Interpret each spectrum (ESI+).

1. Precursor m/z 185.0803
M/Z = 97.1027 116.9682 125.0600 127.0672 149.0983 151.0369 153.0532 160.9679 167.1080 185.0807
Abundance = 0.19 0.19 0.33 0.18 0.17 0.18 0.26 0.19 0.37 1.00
Best ion formula, uncertain: C9H13O4+. RT 2.3 min.

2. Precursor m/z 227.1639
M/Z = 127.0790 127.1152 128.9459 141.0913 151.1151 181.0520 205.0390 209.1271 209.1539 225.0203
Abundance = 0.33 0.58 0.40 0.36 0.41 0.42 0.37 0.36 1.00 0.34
Best ion formula, uncertain: C13H23O3+. Some main peaks are unassigned, so the spectrum may be mixed. RT 0.9 min.

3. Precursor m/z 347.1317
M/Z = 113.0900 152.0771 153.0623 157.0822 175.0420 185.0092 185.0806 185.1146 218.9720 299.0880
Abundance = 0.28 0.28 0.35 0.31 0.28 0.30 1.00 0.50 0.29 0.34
Best ion formula, uncertain: C15H23O9+. A better scan would help confirm this. Some main peaks are unassigned, so the spectrum may be mixed. RT 1.8 min.

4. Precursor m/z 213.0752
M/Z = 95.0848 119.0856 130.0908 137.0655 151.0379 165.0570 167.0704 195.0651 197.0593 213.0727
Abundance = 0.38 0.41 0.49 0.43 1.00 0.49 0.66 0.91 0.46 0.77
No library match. Formula: undetermined. Mass differences fit H2O to 195.0651, CH2O2 to 167.0704. By mass alone: 95.0848 C7H11+. RT 1.5 min.

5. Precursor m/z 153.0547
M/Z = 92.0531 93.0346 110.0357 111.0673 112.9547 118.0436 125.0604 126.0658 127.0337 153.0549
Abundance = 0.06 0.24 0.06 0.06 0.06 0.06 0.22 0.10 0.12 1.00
Ion formula C8H9O3+; adduct and structure open. RT 2.8 min.

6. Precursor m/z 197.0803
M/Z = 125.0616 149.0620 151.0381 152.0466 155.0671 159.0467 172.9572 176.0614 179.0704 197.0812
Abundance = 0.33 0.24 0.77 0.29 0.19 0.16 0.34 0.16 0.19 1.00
Best ion formula, uncertain: C10H13O4+. Some main peaks are unassigned, so the spectrum may be mixed. RT 2.6 min.

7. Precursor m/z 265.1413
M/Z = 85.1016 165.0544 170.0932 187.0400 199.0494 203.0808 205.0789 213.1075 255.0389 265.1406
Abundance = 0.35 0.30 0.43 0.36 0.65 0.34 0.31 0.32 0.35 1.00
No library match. Formula: undetermined. By mass alone: 85.1016 C6H13+. RT 1.6 min.

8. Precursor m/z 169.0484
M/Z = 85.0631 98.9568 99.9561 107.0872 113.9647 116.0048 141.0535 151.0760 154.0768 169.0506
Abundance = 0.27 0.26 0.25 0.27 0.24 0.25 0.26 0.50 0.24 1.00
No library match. Formula: undetermined. Mass differences fit CO to 141.0535. RT 1.3 min.

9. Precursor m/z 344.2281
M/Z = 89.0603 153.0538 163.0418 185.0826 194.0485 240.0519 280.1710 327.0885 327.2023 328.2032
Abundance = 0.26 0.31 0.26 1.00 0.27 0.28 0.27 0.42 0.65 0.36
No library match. Formula: undetermined. Mass differences fit NH3 to 327.2023. By mass alone: 89.0603 C4H9O2+. Often a marker: 89.0603 (polyethylene glycol unit); isomers are possible. RT 2.2 min.

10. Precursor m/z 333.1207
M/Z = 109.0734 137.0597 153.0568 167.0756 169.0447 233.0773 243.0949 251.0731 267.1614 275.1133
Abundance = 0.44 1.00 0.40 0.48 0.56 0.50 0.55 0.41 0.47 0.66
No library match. Formula: undetermined. Mass differences fit C6H12O6 to 153.0568. RT 2.4 min.

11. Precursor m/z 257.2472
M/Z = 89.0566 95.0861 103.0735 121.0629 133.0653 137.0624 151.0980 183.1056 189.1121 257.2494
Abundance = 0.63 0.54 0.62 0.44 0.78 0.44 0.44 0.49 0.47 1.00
Best ion formula, uncertain: C16H33O2+. Some main peaks are unassigned, so the spectrum may be mixed. RT 2.6 min.

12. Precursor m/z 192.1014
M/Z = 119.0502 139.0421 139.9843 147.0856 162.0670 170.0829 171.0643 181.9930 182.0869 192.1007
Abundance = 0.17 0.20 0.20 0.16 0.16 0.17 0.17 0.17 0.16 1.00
Best ion formula, uncertain: C11H14NO2+. A better scan would help confirm this. Some main peaks are unassigned, so the spectrum may be mixed. RT 1.7 min.

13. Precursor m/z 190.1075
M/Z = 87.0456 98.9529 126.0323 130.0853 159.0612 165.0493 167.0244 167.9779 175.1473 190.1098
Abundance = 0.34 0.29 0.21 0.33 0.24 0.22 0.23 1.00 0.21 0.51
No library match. Formula: undetermined. Mass differences fit C2H4O2 to 130.0853. RT 1.2 min.

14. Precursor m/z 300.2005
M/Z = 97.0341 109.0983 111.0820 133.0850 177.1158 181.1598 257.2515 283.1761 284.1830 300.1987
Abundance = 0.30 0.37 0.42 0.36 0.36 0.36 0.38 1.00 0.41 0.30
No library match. Formula: undetermined. RT 2.2 min.

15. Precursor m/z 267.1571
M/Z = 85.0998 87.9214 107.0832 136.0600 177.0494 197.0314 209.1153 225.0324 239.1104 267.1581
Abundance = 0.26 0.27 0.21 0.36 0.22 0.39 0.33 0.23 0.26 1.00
Best ion formula, uncertain: C13H24NaO4+. This spectrum alone may not be enough to confirm it. Some main peaks are unassigned, so the spectrum may be mixed. RT 0.8 min.

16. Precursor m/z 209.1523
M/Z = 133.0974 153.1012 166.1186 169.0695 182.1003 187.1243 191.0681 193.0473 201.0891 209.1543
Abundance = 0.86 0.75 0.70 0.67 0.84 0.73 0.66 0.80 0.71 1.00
Best ion formula, uncertain: C13H21O2+. A better scan would help confirm this. Some main peaks are unassigned, so the spectrum may be mixed. RT 0.9 min.

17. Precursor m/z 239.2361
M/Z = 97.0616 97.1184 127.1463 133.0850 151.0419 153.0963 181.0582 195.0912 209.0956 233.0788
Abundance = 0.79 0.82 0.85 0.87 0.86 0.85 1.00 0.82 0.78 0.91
Best ion formula, uncertain: C16H31O+. A better scan would help confirm this. Some main peaks are unassigned, so the spectrum may be mixed. RT 1.8 min.

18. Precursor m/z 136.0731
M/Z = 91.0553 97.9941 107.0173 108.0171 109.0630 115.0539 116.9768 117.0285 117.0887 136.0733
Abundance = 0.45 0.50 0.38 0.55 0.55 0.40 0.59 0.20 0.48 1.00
Best ion formula, uncertain: C6H11NNaO+. A better scan would help confirm this. RT 1.6 min.

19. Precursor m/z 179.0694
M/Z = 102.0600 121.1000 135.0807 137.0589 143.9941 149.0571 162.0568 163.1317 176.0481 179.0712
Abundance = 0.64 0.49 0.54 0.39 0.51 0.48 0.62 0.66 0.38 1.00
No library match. Formula: undetermined. Mass differences fit C2H2O to 137.0589. By mass alone: 135.0807 C9H11O+. RT 2.4 min.

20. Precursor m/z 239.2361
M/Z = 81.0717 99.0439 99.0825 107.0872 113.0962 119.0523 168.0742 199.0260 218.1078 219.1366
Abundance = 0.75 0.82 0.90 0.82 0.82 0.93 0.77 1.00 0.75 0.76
Best ion formula, uncertain: C16H31O+. A better scan would help confirm this. Some main peaks are unassigned, so the spectrum may be mixed. RT 1.3 min.

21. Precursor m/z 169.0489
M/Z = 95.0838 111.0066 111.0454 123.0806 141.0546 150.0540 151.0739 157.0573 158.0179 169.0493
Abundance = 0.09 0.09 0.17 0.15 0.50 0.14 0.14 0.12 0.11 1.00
Best ion formula, uncertain: C8H9O4+. A better scan would help confirm this. RT 1.8 min.

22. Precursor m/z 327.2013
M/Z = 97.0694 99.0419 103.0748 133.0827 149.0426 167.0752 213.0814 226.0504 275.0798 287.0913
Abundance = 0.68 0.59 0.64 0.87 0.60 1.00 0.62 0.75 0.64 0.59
Best ion formula, uncertain: C14H31O8+. Some main peaks are unassigned, so the spectrum may be mixed. RT 2.2 min.

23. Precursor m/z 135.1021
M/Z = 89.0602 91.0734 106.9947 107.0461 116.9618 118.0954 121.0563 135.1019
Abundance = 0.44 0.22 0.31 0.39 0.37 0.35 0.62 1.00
Best ion formula, uncertain: C6H15O3+. RT 1.6 min.

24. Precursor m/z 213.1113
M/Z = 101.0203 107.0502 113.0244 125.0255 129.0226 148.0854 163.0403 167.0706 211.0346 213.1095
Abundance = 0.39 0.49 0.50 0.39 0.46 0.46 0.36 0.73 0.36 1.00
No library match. Formula: undetermined. By mass alone: 113.0244 C5H5O3+, 107.0502 C7H7O+. RT 2.3 min.

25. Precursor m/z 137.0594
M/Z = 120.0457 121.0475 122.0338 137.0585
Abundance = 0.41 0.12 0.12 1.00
Best ion formula, uncertain: C8H9O2+. A better scan would help confirm this. RT 2.4 min.

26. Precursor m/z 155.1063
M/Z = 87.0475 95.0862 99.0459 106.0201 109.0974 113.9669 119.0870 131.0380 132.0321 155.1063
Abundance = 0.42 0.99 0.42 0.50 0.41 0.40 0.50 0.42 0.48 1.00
Ion formula C9H15O2+; adduct and structure open. Some main peaks are unassigned, so the spectrum may be mixed. RT 1.7 min.

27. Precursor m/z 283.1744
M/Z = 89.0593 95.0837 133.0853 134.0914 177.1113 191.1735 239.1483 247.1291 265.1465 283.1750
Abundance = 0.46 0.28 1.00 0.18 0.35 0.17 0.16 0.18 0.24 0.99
Ion formula C12H27O7+; adduct and structure open. A better scan would help confirm this. RT 2.4 min.

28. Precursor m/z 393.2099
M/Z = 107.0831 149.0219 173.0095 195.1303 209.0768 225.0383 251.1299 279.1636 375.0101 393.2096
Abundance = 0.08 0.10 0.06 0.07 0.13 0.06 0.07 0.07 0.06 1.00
Ion formula C16H34NaO9+; adduct and structure open. Another ion of the same compound would help confirm this. RT 2.7 min.

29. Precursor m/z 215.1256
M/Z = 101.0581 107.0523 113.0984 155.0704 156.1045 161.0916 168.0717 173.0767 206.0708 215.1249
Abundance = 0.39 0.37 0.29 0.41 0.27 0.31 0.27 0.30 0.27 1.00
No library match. Formula: undetermined. By mass alone: 161.0916 C6H13N2O3+. RT 2.7 min.

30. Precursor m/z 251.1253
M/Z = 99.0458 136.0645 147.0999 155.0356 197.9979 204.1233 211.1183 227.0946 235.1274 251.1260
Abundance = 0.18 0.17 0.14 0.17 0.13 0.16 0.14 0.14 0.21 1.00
Best ion formula, uncertain: C12H20NaO4+. A better scan would help confirm this. Some main peaks are unassigned, so the spectrum may be mixed. RT 1.1 min.

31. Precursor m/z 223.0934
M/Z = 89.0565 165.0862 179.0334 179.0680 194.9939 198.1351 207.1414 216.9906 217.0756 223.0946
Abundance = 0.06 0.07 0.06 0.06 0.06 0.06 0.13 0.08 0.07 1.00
Best ion formula, uncertain: C10H16NaO4+. A better scan would help confirm this. RT 2.1 min.

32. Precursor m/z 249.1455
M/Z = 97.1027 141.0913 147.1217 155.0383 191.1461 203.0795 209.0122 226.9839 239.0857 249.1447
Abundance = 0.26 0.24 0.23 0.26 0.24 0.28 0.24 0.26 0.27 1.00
Best ion formula, uncertain: C13H22NaO3+. Another ion of the same compound would help confirm this. Some main peaks are unassigned, so the spectrum may be mixed. RT 0.9 min.

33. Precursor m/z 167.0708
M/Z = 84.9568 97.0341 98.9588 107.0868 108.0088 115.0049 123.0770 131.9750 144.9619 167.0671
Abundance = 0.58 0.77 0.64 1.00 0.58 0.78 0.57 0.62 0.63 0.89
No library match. Formula: undetermined. RT 1.6 min.

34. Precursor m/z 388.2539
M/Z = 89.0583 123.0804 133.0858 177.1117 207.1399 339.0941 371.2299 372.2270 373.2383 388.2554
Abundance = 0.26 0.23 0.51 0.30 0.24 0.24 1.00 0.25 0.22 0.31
Ion formula C16H38NO9+; adduct and structure open. A better scan would help confirm this. Some main peaks are unassigned, so the spectrum may be mixed. RT 2.8 min.

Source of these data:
Listed for the study as a whole: Homo sapiens, environmental samples
MS platform: maXis
Study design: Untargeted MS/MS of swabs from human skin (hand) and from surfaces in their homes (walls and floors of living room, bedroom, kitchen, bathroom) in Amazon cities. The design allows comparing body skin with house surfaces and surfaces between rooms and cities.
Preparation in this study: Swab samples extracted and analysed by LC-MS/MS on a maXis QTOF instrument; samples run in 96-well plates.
Material: house floor surface
Title: Amazon skin and environmental samples
Accession: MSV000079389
